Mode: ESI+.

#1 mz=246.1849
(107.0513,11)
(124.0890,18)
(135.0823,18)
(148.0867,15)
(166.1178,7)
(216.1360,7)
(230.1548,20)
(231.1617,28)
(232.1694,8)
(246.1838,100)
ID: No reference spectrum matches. No confident formula. Retention 6.8 min.

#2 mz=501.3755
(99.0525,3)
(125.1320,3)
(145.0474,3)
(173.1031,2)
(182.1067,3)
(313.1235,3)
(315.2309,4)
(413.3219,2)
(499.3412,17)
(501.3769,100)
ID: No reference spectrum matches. No confident formula. Small ions: 173.1031 C6H13N4O2+, 125.1320 C9H17+. Retention 7.4 min.

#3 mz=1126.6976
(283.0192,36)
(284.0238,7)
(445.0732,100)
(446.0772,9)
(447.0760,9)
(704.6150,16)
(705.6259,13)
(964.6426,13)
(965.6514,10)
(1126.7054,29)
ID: Tentative composition C54H106NNaO19P+. Confidence 0.81. Retention 7.6 min.
Annotated peaks: 283.0192 C6H13NaO9P+; 705.6259 C41H85O8+; 1126.7054 precursor
Candidates for C54H106NO19P [M+Na]+, with the chance of each: MIPC-D (C24), CCCCCCCCCCCCCCCCCCCCCC(O)C(O)C(=O)NC(COP(=O)(O)OC1C(O)C(O)C(O)C(O)C1OC1OC(CO)C(O)C(O)C1O)C(O)C(O)CCCCCCCCCCCCCC 0.11; something else 0.89

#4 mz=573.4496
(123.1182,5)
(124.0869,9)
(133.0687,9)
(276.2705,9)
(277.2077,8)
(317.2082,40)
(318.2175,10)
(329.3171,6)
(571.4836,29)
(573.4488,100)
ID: Tentative composition C34H62NaO5+. This scan alone may not settle the call. Retention 9.4 min.

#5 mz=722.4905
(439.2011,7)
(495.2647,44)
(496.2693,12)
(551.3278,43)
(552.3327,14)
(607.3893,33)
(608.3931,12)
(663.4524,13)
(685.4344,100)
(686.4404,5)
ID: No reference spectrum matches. No confident formula. Retention 10.3 min.

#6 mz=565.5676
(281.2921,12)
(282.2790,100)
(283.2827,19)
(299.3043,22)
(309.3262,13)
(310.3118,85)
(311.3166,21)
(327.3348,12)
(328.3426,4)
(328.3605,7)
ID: Tentative composition C36H73N2O2+. This spectrum alone may not be enough to confirm it. Confidence 0.72. Retention 11.5 min.
Annotated peaks: 282.2790 C18H36NO+; 309.3262 C20H41N2+; 310.3118 C20H40NO+; 328.3605 C21H46NO+
Candidates for C36H72N2O2 [M+H]+, with the chance of each: N-[2-(hexadecanoylamino)ethyl]octadecanamide, CCCCCCCCCCCCCCCCCC(=O)NCCNC(=O)CCCCCCCCCCCCCCC 0.10; CCCCCCCCCCCCCCCC(=O)NCCN(CC)C(=O)CCCCCCCCCCCCCCC (in silico) 0.04; something else 0.86

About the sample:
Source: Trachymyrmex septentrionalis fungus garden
MS platform: maXis
Material: fungus garden
Extract: dichloromethane:methanol 2:1
Method: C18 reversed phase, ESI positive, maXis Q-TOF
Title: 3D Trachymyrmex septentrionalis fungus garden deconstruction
